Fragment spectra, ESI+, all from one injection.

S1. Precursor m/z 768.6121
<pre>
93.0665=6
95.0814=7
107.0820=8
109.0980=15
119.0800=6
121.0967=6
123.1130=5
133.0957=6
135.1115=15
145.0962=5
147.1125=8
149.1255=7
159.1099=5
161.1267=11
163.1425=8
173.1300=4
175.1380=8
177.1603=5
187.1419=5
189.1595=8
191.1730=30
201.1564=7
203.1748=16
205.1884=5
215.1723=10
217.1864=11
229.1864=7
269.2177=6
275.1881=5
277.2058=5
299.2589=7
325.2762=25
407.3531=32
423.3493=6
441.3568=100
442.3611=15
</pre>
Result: Tentative composition C48H82NO6+. This scan alone may not settle the call. It comes off at 18.4 min.
Peak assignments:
- 299.2589 = C18H35O3+
- 407.3531 = C26H47O3+
- 441.3568 = C26H49O5+

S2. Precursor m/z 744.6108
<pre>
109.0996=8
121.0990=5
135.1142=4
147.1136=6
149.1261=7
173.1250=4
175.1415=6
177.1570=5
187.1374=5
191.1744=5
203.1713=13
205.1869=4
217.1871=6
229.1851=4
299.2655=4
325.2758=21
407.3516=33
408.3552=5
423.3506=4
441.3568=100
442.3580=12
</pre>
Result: Tentative composition C46H82NO6+. This scan alone may not settle the call. It comes off at 18.4 min.
Peak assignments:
- 109.0996 = C8H13+
- 407.3516 = C26H47O3+
- 441.3568 = C26H49O5+

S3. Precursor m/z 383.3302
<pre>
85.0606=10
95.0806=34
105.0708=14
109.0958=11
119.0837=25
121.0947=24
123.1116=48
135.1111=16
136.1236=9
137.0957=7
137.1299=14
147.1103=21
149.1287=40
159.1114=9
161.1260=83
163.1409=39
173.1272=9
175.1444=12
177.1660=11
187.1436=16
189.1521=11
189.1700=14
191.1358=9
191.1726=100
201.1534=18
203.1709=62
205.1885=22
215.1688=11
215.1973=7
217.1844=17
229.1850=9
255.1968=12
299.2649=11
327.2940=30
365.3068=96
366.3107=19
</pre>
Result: Tentative composition C27H43O+. This scan alone may not settle the call. Much of the strong signal is not assigned to this ion. It comes off at 18.5 min.

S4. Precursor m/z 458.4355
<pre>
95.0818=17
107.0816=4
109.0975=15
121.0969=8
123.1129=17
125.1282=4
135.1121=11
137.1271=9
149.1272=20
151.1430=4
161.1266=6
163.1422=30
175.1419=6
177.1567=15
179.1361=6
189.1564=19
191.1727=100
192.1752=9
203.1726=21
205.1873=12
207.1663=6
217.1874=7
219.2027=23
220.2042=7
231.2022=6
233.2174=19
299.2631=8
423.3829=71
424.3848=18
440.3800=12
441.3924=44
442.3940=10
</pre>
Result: Tentative composition C31H56NO+. Much of the strong signal is not assigned to this ion. It comes off at 18.5 min.

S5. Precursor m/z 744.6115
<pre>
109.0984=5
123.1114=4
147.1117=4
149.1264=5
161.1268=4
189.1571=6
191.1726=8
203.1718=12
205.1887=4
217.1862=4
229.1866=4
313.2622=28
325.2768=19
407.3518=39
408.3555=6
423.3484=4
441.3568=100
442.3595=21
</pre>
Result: Tentative composition C46H82NO6+. This scan alone may not settle the call. It comes off at 18.5 min.
Peak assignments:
- 407.3518 = C26H47O3+
- 423.3484 = C26H47O4+
- 441.3568 = C26H49O5+

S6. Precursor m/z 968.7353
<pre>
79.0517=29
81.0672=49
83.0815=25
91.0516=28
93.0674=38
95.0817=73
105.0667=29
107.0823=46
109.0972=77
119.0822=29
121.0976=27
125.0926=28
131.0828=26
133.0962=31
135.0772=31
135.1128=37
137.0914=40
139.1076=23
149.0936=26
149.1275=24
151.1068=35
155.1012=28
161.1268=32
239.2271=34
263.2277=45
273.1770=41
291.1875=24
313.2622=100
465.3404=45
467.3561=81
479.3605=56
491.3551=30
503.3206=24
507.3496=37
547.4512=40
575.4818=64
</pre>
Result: Tentative composition C55H102NO12+. This scan alone may not settle the call. Much of the strong signal is not assigned to this ion. It comes off at 18.5 min.

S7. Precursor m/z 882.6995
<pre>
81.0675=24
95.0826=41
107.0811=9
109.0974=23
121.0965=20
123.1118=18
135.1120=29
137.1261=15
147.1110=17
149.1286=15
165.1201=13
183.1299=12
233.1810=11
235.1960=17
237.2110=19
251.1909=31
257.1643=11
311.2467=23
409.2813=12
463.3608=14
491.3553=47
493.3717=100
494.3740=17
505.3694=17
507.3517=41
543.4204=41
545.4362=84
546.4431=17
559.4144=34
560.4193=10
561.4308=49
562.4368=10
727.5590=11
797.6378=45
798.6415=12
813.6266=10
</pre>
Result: By mass alone: 147.1110 C6H15N2O2+. It comes off at 18.6 min.

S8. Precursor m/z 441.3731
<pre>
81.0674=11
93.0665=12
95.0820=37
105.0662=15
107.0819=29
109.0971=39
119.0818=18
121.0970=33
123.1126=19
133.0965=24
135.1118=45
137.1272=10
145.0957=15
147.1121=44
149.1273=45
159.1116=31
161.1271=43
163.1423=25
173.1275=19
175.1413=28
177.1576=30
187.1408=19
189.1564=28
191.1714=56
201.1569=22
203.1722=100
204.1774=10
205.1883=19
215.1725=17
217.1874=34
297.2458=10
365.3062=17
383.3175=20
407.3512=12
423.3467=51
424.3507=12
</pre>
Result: Ion formula C30H49O2+; adduct and structure open. Much of the strong signal is not assigned to this ion. It comes off at 18.7 min.

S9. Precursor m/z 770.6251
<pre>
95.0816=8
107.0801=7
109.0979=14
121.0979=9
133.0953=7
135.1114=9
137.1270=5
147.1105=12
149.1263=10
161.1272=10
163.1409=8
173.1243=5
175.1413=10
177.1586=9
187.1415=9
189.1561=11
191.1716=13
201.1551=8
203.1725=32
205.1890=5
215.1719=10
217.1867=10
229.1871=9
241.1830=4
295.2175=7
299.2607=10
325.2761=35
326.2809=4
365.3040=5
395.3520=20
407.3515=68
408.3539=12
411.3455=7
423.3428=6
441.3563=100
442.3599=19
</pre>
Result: By mass alone: 149.1263 C6H17N2O2+. It comes off at 18.7 min.

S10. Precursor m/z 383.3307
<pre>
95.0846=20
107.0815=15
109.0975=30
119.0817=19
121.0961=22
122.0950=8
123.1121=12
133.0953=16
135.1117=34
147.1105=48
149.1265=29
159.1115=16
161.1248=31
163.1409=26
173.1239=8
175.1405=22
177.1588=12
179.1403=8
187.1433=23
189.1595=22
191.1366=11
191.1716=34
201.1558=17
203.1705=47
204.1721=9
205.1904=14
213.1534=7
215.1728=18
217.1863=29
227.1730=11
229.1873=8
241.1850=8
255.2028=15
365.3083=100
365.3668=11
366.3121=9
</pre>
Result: Tentative composition C27H43O+. Much of the strong signal is not assigned to this ion. It comes off at 18.7 min.

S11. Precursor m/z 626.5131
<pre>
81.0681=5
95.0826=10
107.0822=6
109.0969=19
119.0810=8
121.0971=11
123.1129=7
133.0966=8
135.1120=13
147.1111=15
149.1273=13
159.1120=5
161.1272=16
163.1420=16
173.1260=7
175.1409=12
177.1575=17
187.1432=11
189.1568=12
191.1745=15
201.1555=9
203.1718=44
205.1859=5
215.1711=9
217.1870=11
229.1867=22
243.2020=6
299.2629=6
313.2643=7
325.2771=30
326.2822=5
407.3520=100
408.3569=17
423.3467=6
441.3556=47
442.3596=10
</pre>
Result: Tentative composition C35H68N3O6+. It comes off at 18.7 min.
Peak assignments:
- 81.0681 = C6H9+
- 107.0822 = C3H11N2O2+
- 119.0810 = C4H11N2O2+
- 135.1120 = C5H15N2O2+
- 147.1111 = C6H15N2O2+
- 149.1273 = C6H17N2O2+
- 159.1120 = C7H15N2O2+
- 161.1272 = C7H17N2O2+
- 163.1420 = C7H19N2O2+
- 173.1260 = C8H17N2O2+
- 177.1575 = C8H21N2O2+
- 187.1432 = C9H19N2O2+
- 191.1745 = C9H23N2O2+
- 313.2643 = C21H33N2+
- 441.3556 = C26H49O5+ (loss of C9H19N3O)

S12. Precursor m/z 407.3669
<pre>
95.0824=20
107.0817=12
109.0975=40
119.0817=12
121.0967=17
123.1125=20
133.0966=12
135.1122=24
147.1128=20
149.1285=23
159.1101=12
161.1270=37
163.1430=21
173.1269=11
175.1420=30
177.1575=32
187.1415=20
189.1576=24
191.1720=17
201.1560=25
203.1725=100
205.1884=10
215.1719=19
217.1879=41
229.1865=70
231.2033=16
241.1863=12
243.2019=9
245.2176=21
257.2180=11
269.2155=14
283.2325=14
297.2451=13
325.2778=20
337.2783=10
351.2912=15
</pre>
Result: Ion formula C30H47+; adduct and structure open. It comes off at 18.8 min.

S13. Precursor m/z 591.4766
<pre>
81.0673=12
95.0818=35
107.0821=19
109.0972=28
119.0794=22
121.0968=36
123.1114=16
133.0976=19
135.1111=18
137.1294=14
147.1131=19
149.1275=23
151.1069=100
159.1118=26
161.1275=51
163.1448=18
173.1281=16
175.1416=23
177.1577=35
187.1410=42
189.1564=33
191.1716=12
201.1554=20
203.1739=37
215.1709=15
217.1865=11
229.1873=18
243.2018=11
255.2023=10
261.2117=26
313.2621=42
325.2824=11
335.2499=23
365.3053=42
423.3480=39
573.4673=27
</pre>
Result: Tentative composition C40H63O3+. This scan alone may not settle the call. Much of the strong signal is not assigned to this ion. It comes off at 18.8 min.

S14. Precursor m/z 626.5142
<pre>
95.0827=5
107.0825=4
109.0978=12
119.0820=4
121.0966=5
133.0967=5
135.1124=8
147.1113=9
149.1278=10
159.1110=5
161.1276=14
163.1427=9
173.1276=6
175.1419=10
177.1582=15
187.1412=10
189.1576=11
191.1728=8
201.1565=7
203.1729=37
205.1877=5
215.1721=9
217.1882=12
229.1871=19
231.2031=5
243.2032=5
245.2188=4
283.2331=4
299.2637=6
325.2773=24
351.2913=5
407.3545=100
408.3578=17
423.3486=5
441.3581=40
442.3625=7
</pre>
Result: Tentative composition C35H68N3O6+. It comes off at 18.8 min.
Peak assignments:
- 107.0825 = C3H11N2O2+
- 119.0820 = C4H11N2O2+
- 135.1124 = C5H15N2O2+
- 147.1113 = C6H15N2O2+
- 149.1278 = C6H17N2O2+
- 159.1110 = C7H15N2O2+
- 161.1276 = C7H17N2O2+
- 163.1427 = C7H19N2O2+
- 173.1276 = C8H17N2O2+
- 175.1419 = C8H19N2O2+
- 177.1582 = C8H21N2O2+
- 189.1576 = C9H21N2O2+
- 191.1728 = C9H23N2O2+
- 203.1729 = C10H23N2O2+
- 217.1882 = C11H25N2O2+
- 351.2913 = C22H39O3+
- 407.3545 = C26H47O3+
- 423.3486 = C26H47O4+
- 441.3581 = C26H49O5+ (loss of C9H19N3O)

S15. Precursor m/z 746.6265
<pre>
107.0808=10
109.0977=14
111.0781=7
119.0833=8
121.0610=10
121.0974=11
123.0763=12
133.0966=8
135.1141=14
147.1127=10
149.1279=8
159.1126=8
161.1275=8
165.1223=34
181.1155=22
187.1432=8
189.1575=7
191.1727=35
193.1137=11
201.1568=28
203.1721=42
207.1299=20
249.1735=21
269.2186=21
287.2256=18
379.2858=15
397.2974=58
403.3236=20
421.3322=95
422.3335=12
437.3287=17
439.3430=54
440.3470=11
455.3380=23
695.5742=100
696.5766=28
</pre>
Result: Tentative composition C46H84NO6+. This scan alone may not settle the call. Much of the strong signal is not assigned to this ion. It comes off at 18.8 min.

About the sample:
Organism: Euphorbia cyparissias
Instrument: Maxis II q-TOF
Preparation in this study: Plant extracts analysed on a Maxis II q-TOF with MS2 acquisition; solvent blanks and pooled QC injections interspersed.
Study: Various plant parts
